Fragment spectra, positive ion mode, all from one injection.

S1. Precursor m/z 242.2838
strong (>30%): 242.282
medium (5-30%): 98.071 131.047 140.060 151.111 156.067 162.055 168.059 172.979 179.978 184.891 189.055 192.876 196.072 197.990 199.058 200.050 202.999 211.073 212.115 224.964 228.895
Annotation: Ion formula probably C16H36N+. RT 12.8 min.

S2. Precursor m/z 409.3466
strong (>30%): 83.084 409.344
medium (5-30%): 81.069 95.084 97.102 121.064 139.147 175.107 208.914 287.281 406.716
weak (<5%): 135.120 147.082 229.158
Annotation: Ion formula probably C29H45O+. Estimated probability 0.57. RT 12.8 min.
Peaks: 409.344: C29H45O+ (precursor) | 229.158: C16H21O+ | 139.147: C10H19+ | 121.064: C8H9O+ | 97.102: C7H13+ | 95.084: C7H11+ | 83.084: C6H11+ | 81.069: C6H9+

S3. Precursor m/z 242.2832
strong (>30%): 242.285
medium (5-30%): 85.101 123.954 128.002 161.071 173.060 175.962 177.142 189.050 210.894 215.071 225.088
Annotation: Ion formula probably C16H36N+. RT 12.8 min.

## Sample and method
Source: Citrus sinensis
Mass spectrometer: maXis 4G
Preparation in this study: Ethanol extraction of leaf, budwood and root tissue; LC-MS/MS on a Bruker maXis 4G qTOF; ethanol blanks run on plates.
Setting: orchard grove
Genotype: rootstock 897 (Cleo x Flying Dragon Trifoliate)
Disease rating: 4.5
Strain: Ruby Red scion
Health: Sick
Extract: ethanol
Material: Roots
Title: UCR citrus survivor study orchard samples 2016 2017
